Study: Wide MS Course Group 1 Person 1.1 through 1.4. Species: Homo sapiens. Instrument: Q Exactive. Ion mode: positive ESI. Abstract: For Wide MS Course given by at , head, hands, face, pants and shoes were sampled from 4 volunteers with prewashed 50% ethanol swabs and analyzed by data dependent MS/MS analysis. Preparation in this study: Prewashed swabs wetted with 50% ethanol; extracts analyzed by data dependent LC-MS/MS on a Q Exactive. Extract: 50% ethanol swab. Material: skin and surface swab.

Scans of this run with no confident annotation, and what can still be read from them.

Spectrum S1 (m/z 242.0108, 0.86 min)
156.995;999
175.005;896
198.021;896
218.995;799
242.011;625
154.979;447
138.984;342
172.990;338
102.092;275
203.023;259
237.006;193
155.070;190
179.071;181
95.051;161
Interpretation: Probably not a sample metabolite as such: iron adduct ion, FeC8H12NO4+. Confidence 0.91.

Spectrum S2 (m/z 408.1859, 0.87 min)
167.070;999 [C9H11O3+]
211.096;142 [C11H15O4+]
168.074;112
229.111;94
193.089;52
181.088;37
303.089;22
Interpretation: [M+NH4]+ of C17H26O10; a weak lead is COc1cc(CC(O)CO)cc(OC)c1OC1OC(CO)C(O)C(O)C1O or something close to it. Confidence 0.53.
Ranked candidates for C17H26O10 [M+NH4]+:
- COc1cc(CC(O)CO)cc(OC)c1OC1OC(CO)C(O)C(O)C1O: 53%
- Todatriol glucoside, COc1cc(CC(O)COC2OC(CO)C(O)C(O)C2O)cc(O)c1OC: 10%
- COc1cc(CC(O)COC2OC(CO)C(O)C(O)C2O)cc(OC)c1O: 6%
- something else: 31%

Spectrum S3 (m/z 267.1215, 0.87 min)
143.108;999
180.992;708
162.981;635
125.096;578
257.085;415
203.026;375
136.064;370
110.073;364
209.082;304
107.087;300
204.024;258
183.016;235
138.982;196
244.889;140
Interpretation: Fragments with one fitting formula: 125.096 C8H13O+.

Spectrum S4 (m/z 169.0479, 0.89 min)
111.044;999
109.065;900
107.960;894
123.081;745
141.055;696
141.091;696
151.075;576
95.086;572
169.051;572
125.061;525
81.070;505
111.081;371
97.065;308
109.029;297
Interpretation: Fragments with one fitting formula: 141.055 C7H9O3+, 111.044 C6H7O2+, 109.065 C7H9O+, 97.065 C6H9O+.

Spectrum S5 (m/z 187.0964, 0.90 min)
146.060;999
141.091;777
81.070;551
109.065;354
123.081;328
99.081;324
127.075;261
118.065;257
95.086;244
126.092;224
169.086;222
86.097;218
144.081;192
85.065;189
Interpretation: Mass differences fit H2O to 169.086, CH2O2 to 141.091, C2H4O2 to 127.075, CH2O2 + H2O to 123.081. Fragments with one fitting formula: 144.081 C10H10N+, 141.091 C8H13O2+, 127.075 C7H11O2+, 126.092 C7H12NO+, 123.081 C8H11O+, 118.065 C8H8N+, 109.065 C7H9O+, 99.081 C6H11O+, 95.086 C7H11+, 85.065 C5H9O+, 81.070 C6H9+.

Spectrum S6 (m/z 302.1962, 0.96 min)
102.092;999 [C5H12NO+]
151.039;659 [C8H7O3+]
302.196;658 [precursor]
123.117;280 [C9H15+]
123.044;270 [C7H7O2+]
86.097;250 [C5H12N+]
147.046;159
139.039;118 [C7H7O3+]
137.060;92 [C8H9O2+]
84.081;89 [C5H10N+]
132.104;84
285.076;83
165.057;82
181.052;70
Interpretation: Tentatively CC1(C)CC(OC(=O)CCC(=O)O)CC(C)(C)N1CCO (C15H27NO5, [M+H]+). Confidence 0.69.
Ranked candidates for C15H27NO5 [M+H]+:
- CC1(C)CC(OC(=O)CCC(=O)O)CC(C)(C)N1CCO: 69%
- something else: 31%

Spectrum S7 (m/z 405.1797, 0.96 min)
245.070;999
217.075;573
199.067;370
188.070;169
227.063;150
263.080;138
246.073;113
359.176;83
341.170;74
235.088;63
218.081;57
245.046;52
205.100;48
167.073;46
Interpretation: Candidate ion formulas, none certain: C16H29N4O6S+, score 0.26.

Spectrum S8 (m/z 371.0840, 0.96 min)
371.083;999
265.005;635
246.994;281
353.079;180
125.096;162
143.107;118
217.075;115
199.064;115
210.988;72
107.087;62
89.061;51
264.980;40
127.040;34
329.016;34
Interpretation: Fragments with one fitting formula: 143.107 C8H15O2+, 125.096 C8H13O+.

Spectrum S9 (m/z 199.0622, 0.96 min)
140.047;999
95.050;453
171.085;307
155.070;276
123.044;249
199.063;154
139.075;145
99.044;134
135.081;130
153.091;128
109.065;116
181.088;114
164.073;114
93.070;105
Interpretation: Fragments with one fitting formula: 135.081 C9H11O+, 123.044 C7H7O2+, 109.065 C7H9O+, 99.044 C5H7O2+, 95.050 C6H7O+, 93.070 C7H9+.

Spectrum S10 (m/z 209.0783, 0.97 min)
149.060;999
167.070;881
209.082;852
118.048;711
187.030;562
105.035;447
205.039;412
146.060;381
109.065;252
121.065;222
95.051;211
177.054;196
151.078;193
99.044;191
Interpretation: Fragments with one fitting formula: 109.065 C7H9O+, 99.044 C5H7O2+.

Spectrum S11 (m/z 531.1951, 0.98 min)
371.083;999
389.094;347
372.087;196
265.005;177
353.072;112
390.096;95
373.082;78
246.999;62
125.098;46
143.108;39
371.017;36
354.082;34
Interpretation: Unknown.

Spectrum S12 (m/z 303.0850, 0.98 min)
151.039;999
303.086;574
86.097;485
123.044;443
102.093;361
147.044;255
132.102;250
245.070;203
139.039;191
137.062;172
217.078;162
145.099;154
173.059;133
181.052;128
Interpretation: Fragments with one fitting formula: 139.039 C7H7O3+, 132.102 C6H14NO2+, 123.044 C7H7O2+, 86.097 C5H12N+.

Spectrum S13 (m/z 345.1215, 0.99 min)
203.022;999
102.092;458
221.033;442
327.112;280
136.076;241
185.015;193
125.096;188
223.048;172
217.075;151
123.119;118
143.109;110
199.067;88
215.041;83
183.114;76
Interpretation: Mass differences fit H2O to 327.112. Fragments with one fitting formula: 136.076 C8H10NO+, 125.096 C8H13O+, 102.092 C5H12NO+.

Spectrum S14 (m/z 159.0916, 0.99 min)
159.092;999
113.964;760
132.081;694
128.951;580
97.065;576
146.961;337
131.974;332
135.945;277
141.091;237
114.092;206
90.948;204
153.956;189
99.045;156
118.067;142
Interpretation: Likely formula C10H10N2 ([M+H]+, ion C10H11N2+). Some main peaks are unassigned, so the spectrum may be mixed.

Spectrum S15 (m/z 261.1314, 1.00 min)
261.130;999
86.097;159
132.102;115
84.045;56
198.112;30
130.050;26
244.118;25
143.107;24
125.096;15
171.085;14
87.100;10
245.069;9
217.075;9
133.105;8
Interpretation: Fragments with one fitting formula: 132.102 C6H14NO2+, 125.096 C8H13O+, 86.097 C5H12N+, 84.045 C4H6NO+.
